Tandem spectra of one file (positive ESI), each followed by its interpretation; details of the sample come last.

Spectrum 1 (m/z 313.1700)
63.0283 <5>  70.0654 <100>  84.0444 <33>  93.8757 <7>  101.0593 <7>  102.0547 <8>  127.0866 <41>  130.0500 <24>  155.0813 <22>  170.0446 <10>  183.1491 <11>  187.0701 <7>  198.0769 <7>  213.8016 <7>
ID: By mass alone: 155.0813 C7H11N2O2+, 127.0866 C6H11N2O+, 102.0547 C4H8NO2+, 101.0593 C5H9O2+, 84.0444 C4H6NO+, 70.0654 C4H8N+. Often a marker: 84.0444 (glutamate or glutamine fragment), 70.0654 (proline immonium); isomers are possible. Observed at 76 s.

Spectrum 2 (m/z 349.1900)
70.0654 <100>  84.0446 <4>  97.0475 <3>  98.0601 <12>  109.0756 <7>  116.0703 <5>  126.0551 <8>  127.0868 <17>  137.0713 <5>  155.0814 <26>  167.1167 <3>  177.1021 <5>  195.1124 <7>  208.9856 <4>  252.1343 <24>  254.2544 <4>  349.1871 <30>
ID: Ranked ion formulas (unconfirmed): C14H29N4O4S+ (86% of fragment height). If right, neutral C14H28N4O4S, [M+H]+. Assuming C14H29N4O4S+: main product ions: 252.1343 C12H18N3O3+, 195.1124 C10H15N2O2+, 177.1021 C10H13N2O+, 155.0814 C7H11N2O2+, 137.0713 C7H9N2O+, 127.0868 C6H11N2O+, 126.0551 C6H8NO2+, 116.0703 C5H10NO2+, 109.0756 C6H9N2+, 98.0601 C5H8NO+, 84.0446 C4H6NO+, 70.0654 C4H8N+. Observed at 72 s.

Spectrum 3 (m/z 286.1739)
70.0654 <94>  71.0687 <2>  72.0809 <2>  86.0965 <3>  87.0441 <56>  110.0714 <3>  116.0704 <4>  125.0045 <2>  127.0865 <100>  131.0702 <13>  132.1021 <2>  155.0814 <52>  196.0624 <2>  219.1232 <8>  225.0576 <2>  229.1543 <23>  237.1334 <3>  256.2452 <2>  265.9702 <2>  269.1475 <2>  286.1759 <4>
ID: By mass alone: 131.0702 C6H11O3+, 87.0441 C4H7O2+, 70.0654 C4H8N+. Often a marker: 70.0654 (proline immonium); isomers are possible. Observed at 60 s.

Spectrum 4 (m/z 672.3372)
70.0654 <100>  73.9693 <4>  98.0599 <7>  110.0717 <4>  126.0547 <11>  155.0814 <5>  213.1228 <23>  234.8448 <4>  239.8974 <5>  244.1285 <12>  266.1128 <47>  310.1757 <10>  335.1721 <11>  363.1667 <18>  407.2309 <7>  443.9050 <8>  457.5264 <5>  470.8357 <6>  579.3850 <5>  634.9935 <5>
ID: By mass alone: 126.0547 C6H8NO2+, 98.0599 C5H8NO+, 70.0654 C4H8N+. Often a marker: 70.0654 (proline immonium); isomers are possible. Observed at 147 s.

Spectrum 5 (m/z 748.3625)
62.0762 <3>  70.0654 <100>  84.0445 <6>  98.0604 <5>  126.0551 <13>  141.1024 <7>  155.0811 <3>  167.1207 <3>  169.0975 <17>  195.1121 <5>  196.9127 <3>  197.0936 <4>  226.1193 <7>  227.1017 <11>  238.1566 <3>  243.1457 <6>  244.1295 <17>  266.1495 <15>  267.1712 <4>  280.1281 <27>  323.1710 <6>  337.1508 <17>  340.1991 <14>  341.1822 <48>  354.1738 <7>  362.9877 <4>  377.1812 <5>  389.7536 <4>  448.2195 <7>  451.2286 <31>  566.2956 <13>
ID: By mass alone: 169.0975 C8H13N2O2+, 141.1024 C7H13N2O+, 126.0551 C6H8NO2+, 84.0445 C4H6NO+, 70.0654 C4H8N+. Often a marker: 70.0654 (proline immonium); isomers are possible. Observed at 130 s.

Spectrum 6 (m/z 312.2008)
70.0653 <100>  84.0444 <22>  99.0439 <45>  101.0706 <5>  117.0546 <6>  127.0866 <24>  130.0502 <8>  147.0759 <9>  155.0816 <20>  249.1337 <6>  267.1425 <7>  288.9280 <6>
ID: Ion formula probably C13H30NO7+. This scan alone may not settle the call. Observed at 81 s.
Peak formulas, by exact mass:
m/z 99.0439 C5H7O2+
m/z 117.0546 C5H9O3+
m/z 249.1337 C11H21O6+ (loss of C2H9NO)

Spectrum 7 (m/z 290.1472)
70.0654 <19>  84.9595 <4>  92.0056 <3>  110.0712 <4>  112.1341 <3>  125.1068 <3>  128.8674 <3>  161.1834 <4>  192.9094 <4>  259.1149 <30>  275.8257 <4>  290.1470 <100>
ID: By mass alone: 125.1068 C7H13N2+, 110.0712 C5H8N3+, 70.0654 C4H8N+. Often a marker: 70.0654 (proline immonium); isomers are possible. Observed at 61 s.

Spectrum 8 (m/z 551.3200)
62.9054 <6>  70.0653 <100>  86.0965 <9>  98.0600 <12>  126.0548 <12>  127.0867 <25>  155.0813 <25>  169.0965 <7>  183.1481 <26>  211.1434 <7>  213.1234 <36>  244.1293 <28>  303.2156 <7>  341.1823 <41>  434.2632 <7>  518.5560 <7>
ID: By mass alone: 155.0813 C7H11N2O2+, 127.0867 C6H11N2O+, 126.0548 C6H8NO2+, 98.0600 C5H8NO+, 86.0965 C5H12N+, 70.0653 C4H8N+. Often a marker: 70.0653 (proline immonium); isomers are possible. Observed at 90 s.

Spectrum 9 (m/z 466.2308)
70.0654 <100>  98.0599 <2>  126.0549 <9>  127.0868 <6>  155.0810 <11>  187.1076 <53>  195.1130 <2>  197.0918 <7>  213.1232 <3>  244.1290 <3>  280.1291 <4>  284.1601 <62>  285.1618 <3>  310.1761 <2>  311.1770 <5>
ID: By mass alone: 155.0810 C7H11N2O2+, 127.0868 C6H11N2O+, 126.0549 C6H8NO2+, 70.0654 C4H8N+. Often a marker: 70.0654 (proline immonium); isomers are possible. Observed at 61 s.

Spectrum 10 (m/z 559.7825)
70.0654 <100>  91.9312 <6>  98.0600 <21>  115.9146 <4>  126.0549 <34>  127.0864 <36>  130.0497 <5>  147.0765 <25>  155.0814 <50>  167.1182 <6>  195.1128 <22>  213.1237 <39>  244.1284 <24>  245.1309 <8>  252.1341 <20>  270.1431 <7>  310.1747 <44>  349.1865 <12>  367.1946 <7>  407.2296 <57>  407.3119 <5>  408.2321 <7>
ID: By mass alone: 167.1182 C9H15N2O+, 155.0814 C7H11N2O2+, 147.0765 C5H11N2O3+, 130.0497 C5H8NO3+, 127.0864 C6H11N2O+, 126.0549 C6H8NO2+, 98.0600 C5H8NO+, 70.0654 C4H8N+. Often a marker: 70.0654 (proline immonium); isomers are possible. Observed at 94 s.

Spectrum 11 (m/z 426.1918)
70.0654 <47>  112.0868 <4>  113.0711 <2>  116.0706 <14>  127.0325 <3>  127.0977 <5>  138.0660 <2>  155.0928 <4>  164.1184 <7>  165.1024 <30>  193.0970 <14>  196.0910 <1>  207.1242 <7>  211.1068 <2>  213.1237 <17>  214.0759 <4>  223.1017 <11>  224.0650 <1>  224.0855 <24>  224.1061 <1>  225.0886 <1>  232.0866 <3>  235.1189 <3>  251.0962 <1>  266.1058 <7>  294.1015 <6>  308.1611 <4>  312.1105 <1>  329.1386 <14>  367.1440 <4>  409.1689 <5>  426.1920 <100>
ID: By mass alone: 165.1024 C9H13N2O+, 164.1184 C9H14N3+, 155.0928 C6H11N4O+, 127.0977 C5H11N4+, 116.0706 C5H10NO2+, 112.0868 C5H10N3+, 70.0654 C4H8N+. Often a marker: 70.0654 (proline immonium); isomers are possible. Ranked ion formulas (unconfirmed): C17H28N7O4S+ (96% of fragment height). Observed at 139 s.

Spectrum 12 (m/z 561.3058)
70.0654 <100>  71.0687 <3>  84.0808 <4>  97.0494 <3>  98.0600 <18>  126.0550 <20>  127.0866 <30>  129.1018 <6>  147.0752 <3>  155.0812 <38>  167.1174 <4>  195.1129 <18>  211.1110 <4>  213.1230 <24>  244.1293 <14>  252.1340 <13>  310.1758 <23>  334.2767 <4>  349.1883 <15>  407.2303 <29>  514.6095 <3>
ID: By mass alone: 155.0812 C7H11N2O2+, 129.1018 C6H13N2O+, 127.0866 C6H11N2O+, 126.0550 C6H8NO2+, 98.0600 C5H8NO+, 70.0654 C4H8N+. Often a marker: 70.0654 (proline immonium); isomers are possible. Ranked ion formulas (unconfirmed): C24H45N6O7S+ (95% of fragment height). Observed at 144 s.

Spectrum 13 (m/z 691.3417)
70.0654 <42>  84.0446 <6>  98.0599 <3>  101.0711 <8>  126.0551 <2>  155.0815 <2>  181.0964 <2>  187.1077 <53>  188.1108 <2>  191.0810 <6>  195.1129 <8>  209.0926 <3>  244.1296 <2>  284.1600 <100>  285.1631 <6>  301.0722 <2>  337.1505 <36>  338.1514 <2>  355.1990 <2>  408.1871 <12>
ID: By mass alone: 101.0711 C4H9N2O+, 84.0446 C4H6NO+, 70.0654 C4H8N+. Often a marker: 70.0654 (proline immonium); isomers are possible. Observed at 135 s.

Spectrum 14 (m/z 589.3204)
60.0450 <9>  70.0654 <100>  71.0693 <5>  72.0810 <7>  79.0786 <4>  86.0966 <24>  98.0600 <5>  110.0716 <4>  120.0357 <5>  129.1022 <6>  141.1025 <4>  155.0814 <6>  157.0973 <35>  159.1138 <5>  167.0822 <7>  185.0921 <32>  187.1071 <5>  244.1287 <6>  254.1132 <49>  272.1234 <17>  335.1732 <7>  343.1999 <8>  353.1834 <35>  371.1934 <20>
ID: By mass alone: 157.0973 C7H13N2O2+, 155.0814 C7H11N2O2+, 129.1022 C6H13N2O+, 86.0966 C5H12N+, 72.0810 C4H10N+, 70.0654 C4H8N+. Often a marker: 86.0966 (leucine or isoleucine immonium), 70.0654 (proline immonium); isomers are possible. Observed at 124 s.

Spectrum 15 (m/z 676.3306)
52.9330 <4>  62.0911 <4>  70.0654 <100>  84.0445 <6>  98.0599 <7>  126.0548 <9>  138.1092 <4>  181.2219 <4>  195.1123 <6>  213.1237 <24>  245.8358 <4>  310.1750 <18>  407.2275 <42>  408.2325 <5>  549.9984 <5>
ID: Ion C31H46N7O10+, likely [M+H]+ of C31H45N7O10; structure open. Observed at 135 s.
Peak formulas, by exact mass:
m/z 70.0654 C4H8N+
m/z 84.0445 C4H6NO+
m/z 98.0599 C5H8NO+
m/z 126.0548 C6H8NO2+
m/z 195.1123 C10H15N2O2+
m/z 213.1237 C10H17N2O3+

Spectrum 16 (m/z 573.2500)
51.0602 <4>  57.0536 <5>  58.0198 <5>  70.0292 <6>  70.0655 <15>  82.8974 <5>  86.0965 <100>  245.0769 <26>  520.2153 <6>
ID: Ion C23H37N6O11+, likely [M+H]+ of C23H36N6O11; structure open. Observed at 110 s.
Peak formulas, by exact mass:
m/z 70.0292 C3H4NO+
m/z 70.0655 C4H8N+
m/z 86.0965 C5H12N+
m/z 245.0769 C9H13N2O6+

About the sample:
Organism: Homo sapiens
MS platform: Q Exactive
Preparation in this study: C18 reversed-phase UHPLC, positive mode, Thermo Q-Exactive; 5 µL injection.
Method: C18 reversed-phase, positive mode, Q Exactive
Time: 10:00
Project: SEED - - part 1 Jan 2018
